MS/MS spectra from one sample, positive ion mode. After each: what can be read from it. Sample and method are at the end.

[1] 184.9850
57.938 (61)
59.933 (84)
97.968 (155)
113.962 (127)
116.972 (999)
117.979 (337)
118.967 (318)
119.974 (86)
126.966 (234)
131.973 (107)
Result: Likely inorganic or metal-containing ion. Confidence 0.80. Elutes at 13.3 min.

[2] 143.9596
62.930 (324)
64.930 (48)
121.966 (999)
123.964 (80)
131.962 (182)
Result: Likely inorganic or metal-containing ion. Confidence 0.80. Elutes at 12.0 min.

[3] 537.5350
135.004 (20)
176.065 (29)
281.294 (143) C18H37N2+
282.279 (999) C18H36NO+
283.282 (212)
284.284 (27)
299.305 (174) C18H39N2O+
300.310 (64)
535.325 (65)
537.534 (32) C34H69N2O2+ precursor
Result: Tentatively N-[2-(hexadecanoylamino)ethyl]hexadecanamide, CCCCCCCCCCCCCCCC(=O)NCCNC(=O)CCCCCCCCCCCCCCC or a related isomer (C34H68N2O2, [M+H]+). Confidence 0.68. Elutes at 12.0 min.
Chance of each structure for C34H68N2O2 [M+H]+: N-[2-(hexadecanoylamino)ethyl]hexadecanamide, CCCCCCCCCCCCCCCC(=O)NCCNC(=O)CCCCCCCCCCCCCCC: 68% | none of these: 32%

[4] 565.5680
135.002 (128)
281.294 (163) C18H37N2+
282.280 (904) C18H36NO+
283.284 (204)
299.306 (277) C18H39N2O+
309.327 (180) C20H41N2+
310.312 (999)
311.314 (190)
327.336 (184) C20H43N2O+
565.565 (183) C36H73N2O2+ precursor
Result: Ion formula C36H73N2O2+; adduct and structure open. Likely class: Fatty Acyls. Confidence 1.00. Elutes at 13.1 min.

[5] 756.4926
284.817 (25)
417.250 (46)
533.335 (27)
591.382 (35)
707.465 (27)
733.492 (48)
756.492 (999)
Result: Best ion formula, uncertain: C44H71NO7P+. This scan alone may not settle the call. Elutes at 10.3 min.

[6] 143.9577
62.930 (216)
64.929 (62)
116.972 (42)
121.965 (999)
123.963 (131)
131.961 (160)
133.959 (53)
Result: Likely inorganic or metal-containing ion. Confidence 0.80. Elutes at 12.6 min.

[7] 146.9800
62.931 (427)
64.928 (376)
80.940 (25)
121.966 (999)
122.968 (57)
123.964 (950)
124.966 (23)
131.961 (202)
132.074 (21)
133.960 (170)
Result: Likely inorganic or metal-containing ion. Confidence 0.80. Elutes at 13.1 min.

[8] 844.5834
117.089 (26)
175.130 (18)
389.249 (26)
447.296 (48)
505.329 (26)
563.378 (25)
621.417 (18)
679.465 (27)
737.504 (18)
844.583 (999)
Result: Best ion formula, uncertain: C49H83NO8P+. This scan alone may not settle the call. Elutes at 10.5 min.

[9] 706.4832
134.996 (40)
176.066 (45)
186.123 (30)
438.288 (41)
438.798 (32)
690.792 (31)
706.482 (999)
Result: Best ion formula, uncertain: C37H71NO9P+. The selected precursor is its M+2 isotope peak. Elutes at 12.3 min.

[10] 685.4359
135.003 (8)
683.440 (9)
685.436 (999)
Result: Best ion formula, uncertain: C42H63NaO4P+. Another ion of the same compound would help confirm this. Elutes at 11.8 min.

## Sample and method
Source given for the study: food metagenome
MS platform: maXis
Sample: material: Cheese_cow_hard; setting: solid material, frozen; extract: ethanol-water (19:1); method: C18 reverse phase UHPLC, ESI positive, Bruker maXis impact HD
Title: GFOP - Food - Beverage - Data set 1
